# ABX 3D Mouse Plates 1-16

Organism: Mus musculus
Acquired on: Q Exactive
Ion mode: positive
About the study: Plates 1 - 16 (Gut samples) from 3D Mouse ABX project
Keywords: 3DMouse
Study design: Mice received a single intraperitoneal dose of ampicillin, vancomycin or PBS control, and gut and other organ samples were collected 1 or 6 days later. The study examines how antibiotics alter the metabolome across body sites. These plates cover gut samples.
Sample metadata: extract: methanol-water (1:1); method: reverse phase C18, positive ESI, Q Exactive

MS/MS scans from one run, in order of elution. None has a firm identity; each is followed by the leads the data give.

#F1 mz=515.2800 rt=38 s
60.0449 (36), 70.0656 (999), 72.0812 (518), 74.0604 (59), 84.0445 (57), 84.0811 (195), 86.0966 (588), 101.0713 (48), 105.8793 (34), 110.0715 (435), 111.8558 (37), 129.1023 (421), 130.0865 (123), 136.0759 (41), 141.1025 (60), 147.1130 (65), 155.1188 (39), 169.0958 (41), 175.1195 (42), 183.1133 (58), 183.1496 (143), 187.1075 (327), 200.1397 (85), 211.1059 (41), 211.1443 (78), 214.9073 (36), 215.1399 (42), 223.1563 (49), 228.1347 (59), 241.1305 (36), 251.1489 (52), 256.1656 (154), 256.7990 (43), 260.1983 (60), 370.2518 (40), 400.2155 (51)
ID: Small ions: 147.1130 C6H15N2O2+, 141.1025 C7H13N2O+, 130.0865 C6H12NO2+, 110.0715 C5H8N3+, 86.0966 C5H12N+, 84.0811 C5H10N+, 84.0445 C4H6NO+, 74.0604 C3H8NO+, 72.0812 C4H10N+, 70.0656 C4H8N+. Often a marker: 110.0715 (histidine immonium), 86.0966 (leucine or isoleucine immonium), 84.0811 (lysine or pipecolate immonium); isomers are possible. No confident formula. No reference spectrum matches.

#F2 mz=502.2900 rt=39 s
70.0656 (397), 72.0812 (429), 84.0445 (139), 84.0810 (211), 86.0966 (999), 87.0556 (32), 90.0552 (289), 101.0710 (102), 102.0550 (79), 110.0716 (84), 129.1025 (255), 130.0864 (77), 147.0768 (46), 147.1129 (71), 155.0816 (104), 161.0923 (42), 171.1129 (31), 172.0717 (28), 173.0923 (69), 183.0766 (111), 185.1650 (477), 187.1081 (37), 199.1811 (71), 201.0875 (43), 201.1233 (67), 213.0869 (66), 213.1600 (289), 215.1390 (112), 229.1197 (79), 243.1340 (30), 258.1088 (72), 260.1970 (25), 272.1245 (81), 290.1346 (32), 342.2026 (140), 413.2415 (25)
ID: Ion formula probably C22H40N5O8+. This ion alone may not settle the call.
Assigned peaks: 70.0656 C4H8N+; 72.0812 C4H10N+; 84.0445 C4H6NO+; 84.0810 C5H10N+; 86.0966 C5H12N+; 90.0552 C3H8NO2+; 101.0710 C4H9N2O+; 102.0550 C4H8NO2+; 110.0716 C5H8N3+; 130.0864 C6H12NO2+; 147.0768 C5H11N2O3+; 147.1129 C6H15N2O2+; 155.0816 C7H11N2O2+; 161.0923 C6H13N2O3+; 173.0923 C7H13N2O3+; 183.0766 C8H11N2O3+; 185.1650 C10H21N2O+; 199.1811 C11H23N2O+; 201.0875 C8H13N2O4+; 201.1233 C9H17N2O3+; 213.0869 C9H13N2O4+; 213.1600 C11H21N2O2+; 215.1390 C10H19N2O3+; 229.1197 C10H17N2O4+; 258.1088 C10H16N3O5+; 272.1245 C11H18N3O5+; 342.2026 C16H28N3O5+

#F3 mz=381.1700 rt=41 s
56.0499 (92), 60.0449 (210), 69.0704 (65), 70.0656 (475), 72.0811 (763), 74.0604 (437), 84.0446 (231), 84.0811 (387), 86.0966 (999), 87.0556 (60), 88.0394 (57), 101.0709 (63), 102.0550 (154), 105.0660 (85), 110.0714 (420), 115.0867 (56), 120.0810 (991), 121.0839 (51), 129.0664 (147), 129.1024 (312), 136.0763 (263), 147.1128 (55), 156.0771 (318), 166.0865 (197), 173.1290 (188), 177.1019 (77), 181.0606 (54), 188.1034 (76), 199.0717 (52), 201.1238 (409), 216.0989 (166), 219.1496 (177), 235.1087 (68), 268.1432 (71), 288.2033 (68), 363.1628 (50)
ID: Small ions: 173.1290 C8H17N2O2+, 156.0771 C6H10N3O2+, 147.1128 C6H15N2O2+, 136.0763 C8H10NO+, 129.0664 C5H9N2O2+, 120.0810 C8H10N+, 115.0867 C5H11N2O+, 110.0714 C5H8N3+, 105.0660 C3H9N2O2+, 102.0550 C4H8NO2+, 101.0709 C4H9N2O+, 88.0394 C3H6NO2+, 87.0556 C3H7N2O+, 86.0966 C5H12N+, 84.0811 C5H10N+, 84.0446 C4H6NO+, 74.0604 C3H8NO+, 72.0811 C4H10N+, 70.0656 C4H8N+, 69.0704 C5H9+, 60.0449 C2H6NO+, 56.0499 C3H6N+. Often a marker: 136.0763 (tyrosine immonium), 120.0810 (phenylalanine immonium), 110.0714 (histidine immonium); isomers are possible. No confident formula. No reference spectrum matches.

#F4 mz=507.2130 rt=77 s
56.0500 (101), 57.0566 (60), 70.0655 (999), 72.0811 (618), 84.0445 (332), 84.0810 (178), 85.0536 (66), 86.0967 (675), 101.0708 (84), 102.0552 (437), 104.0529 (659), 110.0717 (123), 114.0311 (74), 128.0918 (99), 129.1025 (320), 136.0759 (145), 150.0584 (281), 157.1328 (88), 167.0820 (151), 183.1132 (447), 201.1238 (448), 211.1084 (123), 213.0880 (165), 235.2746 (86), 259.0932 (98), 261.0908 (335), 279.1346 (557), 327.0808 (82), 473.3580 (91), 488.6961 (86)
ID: Small ions: 167.0820 C8H11N2O2+, 136.0759 C8H10NO+, 102.0552 C4H8NO2+, 101.0708 C4H9N2O+, 86.0967 C5H12N+, 84.0810 C5H10N+, 84.0445 C4H6NO+, 72.0811 C4H10N+, 70.0655 C4H8N+, 56.0500 C3H6N+. Often a marker: 86.0967 (leucine or isoleucine immonium), 84.0810 (lysine or pipecolate immonium), 84.0445 (glutamate or glutamine fragment); isomers are possible. No confident formula. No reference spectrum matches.

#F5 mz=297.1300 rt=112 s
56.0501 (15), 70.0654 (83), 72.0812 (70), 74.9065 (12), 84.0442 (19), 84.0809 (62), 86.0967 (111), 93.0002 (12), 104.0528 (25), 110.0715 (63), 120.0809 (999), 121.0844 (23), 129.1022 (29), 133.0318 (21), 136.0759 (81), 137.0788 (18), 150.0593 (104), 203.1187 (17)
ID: Small ions: 110.0715 C5H8N3+, 86.0967 C5H12N+, 84.0809 C5H10N+, 72.0812 C4H10N+, 70.0654 C4H8N+. No confident formula. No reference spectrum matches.

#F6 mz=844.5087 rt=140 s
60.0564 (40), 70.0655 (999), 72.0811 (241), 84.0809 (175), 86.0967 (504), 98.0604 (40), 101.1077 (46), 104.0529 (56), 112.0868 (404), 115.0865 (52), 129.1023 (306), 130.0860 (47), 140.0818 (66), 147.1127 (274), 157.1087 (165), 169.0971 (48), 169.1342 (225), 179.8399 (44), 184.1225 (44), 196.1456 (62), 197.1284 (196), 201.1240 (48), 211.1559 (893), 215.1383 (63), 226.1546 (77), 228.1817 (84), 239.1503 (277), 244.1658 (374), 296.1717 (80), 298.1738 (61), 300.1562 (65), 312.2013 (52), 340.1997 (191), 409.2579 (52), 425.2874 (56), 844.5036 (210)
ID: Small ions: 169.1342 C9H17N2O+, 157.1087 C6H13N4O+, 147.1127 C6H15N2O2+, 140.0818 C6H10N3O+, 115.0865 C5H11N2O+, 112.0868 C5H10N3+, 86.0967 C5H12N+, 84.0809 C5H10N+, 72.0811 C4H10N+, 70.0655 C4H8N+. Often a marker: 86.0967 (leucine or isoleucine immonium), 84.0809 (lysine or pipecolate immonium), 70.0655 (proline immonium); isomers are possible. No confident formula. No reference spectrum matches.

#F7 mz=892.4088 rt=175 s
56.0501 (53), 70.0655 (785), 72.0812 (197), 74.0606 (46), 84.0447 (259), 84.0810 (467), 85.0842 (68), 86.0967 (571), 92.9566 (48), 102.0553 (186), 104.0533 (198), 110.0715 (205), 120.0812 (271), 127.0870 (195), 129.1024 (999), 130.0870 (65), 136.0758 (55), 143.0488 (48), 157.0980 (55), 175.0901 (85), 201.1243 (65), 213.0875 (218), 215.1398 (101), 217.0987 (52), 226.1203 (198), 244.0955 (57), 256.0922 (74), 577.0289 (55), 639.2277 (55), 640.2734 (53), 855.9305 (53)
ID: Small ions: 136.0758 C8H10NO+, 130.0870 C6H12NO2+, 127.0870 C6H11N2O+, 120.0812 C8H10N+, 110.0715 C5H8N3+, 102.0553 C4H8NO2+, 86.0967 C5H12N+, 84.0810 C5H10N+, 84.0447 C4H6NO+, 72.0812 C4H10N+, 70.0655 C4H8N+, 56.0501 C3H6N+. Often a marker: 120.0812 (phenylalanine immonium), 110.0715 (histidine immonium), 86.0967 (leucine or isoleucine immonium); isomers are possible. No confident formula. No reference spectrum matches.

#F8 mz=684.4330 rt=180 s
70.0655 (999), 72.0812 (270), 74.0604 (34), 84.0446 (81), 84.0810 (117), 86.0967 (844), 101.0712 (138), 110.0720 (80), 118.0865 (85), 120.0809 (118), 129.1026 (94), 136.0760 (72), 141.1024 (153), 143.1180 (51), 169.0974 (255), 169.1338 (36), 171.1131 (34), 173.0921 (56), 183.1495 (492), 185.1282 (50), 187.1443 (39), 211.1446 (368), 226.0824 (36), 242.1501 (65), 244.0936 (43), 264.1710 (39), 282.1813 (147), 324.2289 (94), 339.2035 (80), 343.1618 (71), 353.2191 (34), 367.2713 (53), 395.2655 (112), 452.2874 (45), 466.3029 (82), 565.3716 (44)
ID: Ion formula probably C32H58N7O9+.
Assigned peaks: 70.0655 C4H8N+; 72.0812 C4H10N+; 84.0446 C4H6NO+; 84.0810 C5H10N+; 86.0967 C5H12N+; 101.0712 C4H9N2O+; 110.0720 C5H8N3+; 118.0865 C5H12NO2+; 120.0809 C8H10N+; 136.0760 C8H10NO+; 141.1024 C7H13N2O+; 143.1180 C7H15N2O+; 169.0974 C8H13N2O2+; 173.0921 C7H13N2O3+; 183.1495 C10H19N2O+; 185.1282 C9H17N2O2+; 211.1446 C11H19N2O2+; 242.1501 C11H20N3O3+; 282.1813 C14H24N3O3+; 324.2289 C17H30N3O3+; 343.1618 C14H23N4O6+; 565.3716 C28H49N6O6+
